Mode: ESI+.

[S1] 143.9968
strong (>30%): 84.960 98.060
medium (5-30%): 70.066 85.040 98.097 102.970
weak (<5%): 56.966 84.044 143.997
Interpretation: Reads as inorganic or metal-containing ion. A better scan would help confirm this. Elutes at 6.4 min.

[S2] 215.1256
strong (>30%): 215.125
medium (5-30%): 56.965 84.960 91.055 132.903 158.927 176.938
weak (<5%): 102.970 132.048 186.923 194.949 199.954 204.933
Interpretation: Reads as inorganic or metal-containing ion. Elutes at 6.5 min.

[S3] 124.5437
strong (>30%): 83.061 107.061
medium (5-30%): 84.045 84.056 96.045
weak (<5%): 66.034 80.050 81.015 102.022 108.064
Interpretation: No confident formula. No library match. Elutes at 6.4 min.

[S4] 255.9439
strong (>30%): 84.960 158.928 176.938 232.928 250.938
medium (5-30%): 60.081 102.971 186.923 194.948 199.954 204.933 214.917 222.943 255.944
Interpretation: Reads as inorganic or metal-containing ion. Elutes at 6.4 min.

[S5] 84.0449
strong (>30%): 84.045 [C4H6NO+ (precursor)]
medium (5-30%): 56.050 [C3H6N+]
weak (<5%): 69.058 73.043
Interpretation: Ion C4H6NO+, likely [M+H]+ of C4H5NO; structure open. Elutes at 6.4 min.

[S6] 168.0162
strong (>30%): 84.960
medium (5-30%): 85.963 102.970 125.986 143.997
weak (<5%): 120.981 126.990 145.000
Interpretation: Reads as inorganic or metal-containing ion. Elutes at 6.4 min.

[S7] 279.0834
strong (>30%): 91.055 [C7H7+] 115.054 [C9H7+] 149.024 149.042 [C9H9S+] 201.037 [C12H9OS+] 202.078 [C16H10+•] 217.101 [C17H13+]
medium (5-30%): 80.948 81.070 [C6H9+] 121.011 [C7H5S+] 123.026 [C7H7S+] 218.108 [C17H14+•] 245.097 [C18H13O+] 251.088 [C17H15S+]
Interpretation: Ion C18H15OS+, likely [M+H]+ of C18H14OS; structure open. Elutes at 6.4 min.

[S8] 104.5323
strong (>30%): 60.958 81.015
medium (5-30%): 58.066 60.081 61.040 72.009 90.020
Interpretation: No confident formula. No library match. Elutes at 6.4 min.

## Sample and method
Acquired on: Q Exactive Plus
Method: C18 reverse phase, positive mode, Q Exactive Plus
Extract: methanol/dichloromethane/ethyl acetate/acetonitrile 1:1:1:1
Setting: city: Oklahoma City
Material: backyard soil
State: OK
Project: Universtiy of Oklahoma USA soils 2019
